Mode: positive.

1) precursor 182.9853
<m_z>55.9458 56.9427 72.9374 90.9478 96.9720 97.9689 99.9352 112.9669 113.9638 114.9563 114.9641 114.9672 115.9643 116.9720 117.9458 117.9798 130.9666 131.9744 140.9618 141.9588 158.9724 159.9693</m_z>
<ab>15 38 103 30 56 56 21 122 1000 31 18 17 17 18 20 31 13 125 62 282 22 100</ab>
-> Reads as inorganic or metal-containing ion. (p = 0.80). RT 495 s.

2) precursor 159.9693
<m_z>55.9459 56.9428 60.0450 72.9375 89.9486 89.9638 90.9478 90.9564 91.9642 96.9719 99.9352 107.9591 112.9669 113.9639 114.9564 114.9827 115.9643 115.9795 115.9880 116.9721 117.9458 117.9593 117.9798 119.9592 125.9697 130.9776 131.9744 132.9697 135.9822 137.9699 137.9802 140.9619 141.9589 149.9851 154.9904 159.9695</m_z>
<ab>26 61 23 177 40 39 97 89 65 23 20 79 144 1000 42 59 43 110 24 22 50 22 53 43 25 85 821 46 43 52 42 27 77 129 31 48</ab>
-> Reads as inorganic or metal-containing ion. (p = 0.80). RT 495 s.

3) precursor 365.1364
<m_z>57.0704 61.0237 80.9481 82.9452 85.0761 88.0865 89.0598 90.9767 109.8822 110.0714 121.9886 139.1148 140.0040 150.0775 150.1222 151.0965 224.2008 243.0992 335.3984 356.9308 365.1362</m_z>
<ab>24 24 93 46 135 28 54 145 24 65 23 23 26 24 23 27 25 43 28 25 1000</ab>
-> Tentative composition C20H22NaO5+. Another ion of the same compound would help confirm this. RT 493 s.

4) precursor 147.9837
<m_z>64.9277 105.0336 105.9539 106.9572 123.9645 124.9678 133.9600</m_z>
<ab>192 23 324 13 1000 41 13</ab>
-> Reads as inorganic or metal-containing ion. (p = 0.80). RT 492 s.

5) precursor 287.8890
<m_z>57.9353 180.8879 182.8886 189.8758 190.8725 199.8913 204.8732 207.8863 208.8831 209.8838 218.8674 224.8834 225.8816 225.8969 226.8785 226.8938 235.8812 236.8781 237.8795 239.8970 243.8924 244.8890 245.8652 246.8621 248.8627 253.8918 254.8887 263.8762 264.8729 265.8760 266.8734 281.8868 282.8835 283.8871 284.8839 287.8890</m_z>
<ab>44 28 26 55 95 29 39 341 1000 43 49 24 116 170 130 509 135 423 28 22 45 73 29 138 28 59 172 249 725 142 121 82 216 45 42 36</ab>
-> Reads as inorganic or metal-containing ion. (p = 0.80). RT 496 s.

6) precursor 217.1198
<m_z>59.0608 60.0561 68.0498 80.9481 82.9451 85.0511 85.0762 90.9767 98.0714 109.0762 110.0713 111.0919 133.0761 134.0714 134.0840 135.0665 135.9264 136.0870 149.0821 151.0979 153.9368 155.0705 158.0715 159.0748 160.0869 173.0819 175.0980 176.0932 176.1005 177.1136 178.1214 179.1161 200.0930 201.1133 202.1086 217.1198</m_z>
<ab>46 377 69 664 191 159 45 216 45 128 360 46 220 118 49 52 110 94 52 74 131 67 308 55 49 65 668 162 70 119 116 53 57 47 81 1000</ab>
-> Ion C10H13N6+, likely [M+H]+ of C10H12N6; structure open. This scan alone may not settle the call. (p = 0.83). RT 493 s.
Annotated peaks: 59.0608 = C2H7N2+ | 68.0498 = C4H6N+ | 85.0762 = C4H9N2+ | 98.0714 = C4H8N3+ | 109.0762 = C6H9N2+ | 110.0713 = C5H8N3+ | 111.0919 = C6H11N2+ | 133.0761 = C8H9N2+ (C2H4N4 lost) | 134.0714 = C7H8N3+ (C3H5N3 lost) | 135.0665 = C6H7N4+ (C4H6N2 lost) | 136.0870 = C7H10N3+ (C3H3N3 lost) | 149.0821 = C7H9N4+ (C3H4N2 lost) | 151.0979 = C7H11N4+ (C3H2N2 lost) | 158.0715 = C9H8N3+ (CH5N3 lost) | 160.0869 = C9H10N3+ (CH3N3 lost) | 173.0819 = C9H9N4+ (CH4N2 lost) | 175.0980 = C9H11N4+ (CH2N2 lost) | 176.0932 = C8H10N5+ (C2H3N lost) | 200.0930 = C10H10N5+ (NH3 lost) | 217.1198 = precursor

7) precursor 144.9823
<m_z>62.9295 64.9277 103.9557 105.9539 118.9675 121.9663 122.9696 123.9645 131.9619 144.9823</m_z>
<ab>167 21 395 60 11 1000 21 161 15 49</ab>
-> Reads as inorganic or metal-containing ion. (p = 0.80). RT 494 s.

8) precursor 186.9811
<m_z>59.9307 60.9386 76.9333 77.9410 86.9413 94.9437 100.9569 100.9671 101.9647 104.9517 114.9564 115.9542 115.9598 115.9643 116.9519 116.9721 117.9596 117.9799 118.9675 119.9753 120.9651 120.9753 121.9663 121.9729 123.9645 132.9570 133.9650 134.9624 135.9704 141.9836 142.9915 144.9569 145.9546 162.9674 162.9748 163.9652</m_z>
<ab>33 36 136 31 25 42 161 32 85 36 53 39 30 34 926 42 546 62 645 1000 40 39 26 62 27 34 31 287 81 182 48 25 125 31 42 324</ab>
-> Reads as inorganic or metal-containing ion. (p = 0.80). RT 494 s.

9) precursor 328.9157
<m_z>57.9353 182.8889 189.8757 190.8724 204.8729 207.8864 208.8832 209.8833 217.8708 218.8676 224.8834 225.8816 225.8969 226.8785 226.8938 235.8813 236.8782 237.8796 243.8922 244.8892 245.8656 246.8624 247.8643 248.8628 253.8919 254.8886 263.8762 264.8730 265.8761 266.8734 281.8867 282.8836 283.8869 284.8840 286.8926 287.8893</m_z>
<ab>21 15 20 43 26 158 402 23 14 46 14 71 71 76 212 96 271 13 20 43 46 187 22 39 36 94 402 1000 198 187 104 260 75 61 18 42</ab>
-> Reads as inorganic or metal-containing ion. (p = 0.80). RT 496 s.

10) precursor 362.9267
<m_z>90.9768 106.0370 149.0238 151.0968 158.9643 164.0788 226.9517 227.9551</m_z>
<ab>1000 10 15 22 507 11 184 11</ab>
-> Reads as inorganic or metal-containing ion. (p = 0.80). RT 491 s.

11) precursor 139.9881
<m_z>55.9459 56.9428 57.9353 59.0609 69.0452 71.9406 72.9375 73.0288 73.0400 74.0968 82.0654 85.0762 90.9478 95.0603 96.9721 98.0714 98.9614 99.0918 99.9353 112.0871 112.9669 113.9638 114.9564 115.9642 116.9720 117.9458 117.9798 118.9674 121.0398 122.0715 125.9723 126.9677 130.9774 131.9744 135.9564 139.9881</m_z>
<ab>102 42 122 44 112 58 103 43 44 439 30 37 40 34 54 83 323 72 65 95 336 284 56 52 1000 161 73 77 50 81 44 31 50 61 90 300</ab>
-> Reads as inorganic or metal-containing ion. (p = 0.80). RT 492 s.

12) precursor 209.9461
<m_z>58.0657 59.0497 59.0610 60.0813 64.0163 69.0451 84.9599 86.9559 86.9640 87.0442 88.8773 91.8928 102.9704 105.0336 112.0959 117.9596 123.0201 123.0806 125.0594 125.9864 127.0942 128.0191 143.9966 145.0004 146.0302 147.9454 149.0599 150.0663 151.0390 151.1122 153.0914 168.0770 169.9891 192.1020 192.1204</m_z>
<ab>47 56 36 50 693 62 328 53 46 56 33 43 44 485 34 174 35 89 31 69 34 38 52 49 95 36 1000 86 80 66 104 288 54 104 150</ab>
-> No annotation. RT 496 s.

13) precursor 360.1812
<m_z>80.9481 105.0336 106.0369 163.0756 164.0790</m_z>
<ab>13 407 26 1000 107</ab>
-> [M+NH4]+ of C20H22O5; best candidate, uncertain: Di(propylene glycol) dibenzoate, CC(COCC(C)OC(=O)c1ccccc1)OC(=O)c1ccccc1. (p = 0.63). RT 494 s.
Structure candidates for C20H22O5 [M+NH4]+, most likely first: Di(propylene glycol) dibenzoate, CC(COCC(C)OC(=O)c1ccccc1)OC(=O)c1ccccc1 0.63 | 2-(2-benzoyloxypropoxy)propyl benzoate, CC(COC(=O)c1ccccc1)OCC(C)OC(=O)c1ccccc1 0.14 | 2-(1-benzoyloxypropan-2-yloxy)propyl benzoate, CC(COC(=O)c1ccccc1)OC(C)COC(=O)c1ccccc1 0.06 | 3-(3-benzoyloxypropoxy)propyl benzoate, O=C(OCCCOCCCOC(=O)c1ccccc1)c1ccccc1 0.04 | other 0.13
Annotated peaks: 105.0336 = C7H5O+ | 163.0756 = C10H11O2+

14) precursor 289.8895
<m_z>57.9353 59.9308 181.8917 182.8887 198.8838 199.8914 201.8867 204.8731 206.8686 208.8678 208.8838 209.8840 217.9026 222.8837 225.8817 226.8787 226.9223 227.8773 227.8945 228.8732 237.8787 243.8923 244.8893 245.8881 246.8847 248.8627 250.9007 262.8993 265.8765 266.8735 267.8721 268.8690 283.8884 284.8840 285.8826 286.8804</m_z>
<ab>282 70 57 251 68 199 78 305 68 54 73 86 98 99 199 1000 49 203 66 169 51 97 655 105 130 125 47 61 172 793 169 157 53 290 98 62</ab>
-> Reads as inorganic or metal-containing ion. (p = 0.80). RT 495 s.

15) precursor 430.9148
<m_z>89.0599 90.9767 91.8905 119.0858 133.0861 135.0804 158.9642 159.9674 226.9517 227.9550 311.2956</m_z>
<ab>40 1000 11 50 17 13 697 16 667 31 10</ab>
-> Likely salt cluster ion: C6H6O12Na7+. (p = 0.84). RT 491 s.

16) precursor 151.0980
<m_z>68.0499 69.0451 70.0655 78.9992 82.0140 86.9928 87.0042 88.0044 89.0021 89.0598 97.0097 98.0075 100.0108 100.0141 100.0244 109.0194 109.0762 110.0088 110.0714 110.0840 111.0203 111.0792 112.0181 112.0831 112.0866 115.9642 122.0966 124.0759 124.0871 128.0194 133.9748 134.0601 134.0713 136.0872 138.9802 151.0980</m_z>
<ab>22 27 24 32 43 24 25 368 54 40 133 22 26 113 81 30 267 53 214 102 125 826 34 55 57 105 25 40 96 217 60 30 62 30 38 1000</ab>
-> The ion is C7H11N4+. This scan alone may not settle the call. (p = 0.97). RT 492 s.
Annotated peaks: 109.0762 = C6H9N2+ (CH2N2 lost) | 110.0714 = C5H8N3+ (C2H3N lost) | 112.0866 = C5H10N3+ (C2HN lost) | 124.0871 = C6H10N3+ (HCN lost) | 134.0713 = C7H8N3+ (NH3 lost) | 151.0980 = precursor

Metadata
Species: Mus musculus
MS platform: Q Exactive
Study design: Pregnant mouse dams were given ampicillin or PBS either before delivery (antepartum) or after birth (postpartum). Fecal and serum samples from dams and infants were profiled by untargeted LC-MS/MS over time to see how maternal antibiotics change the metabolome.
Method: C18 positive mode DDA Q Exactive
Material: feces
Data set: Maternal Infant Mouse Antibiotics
Keywords: antibiotics, milk
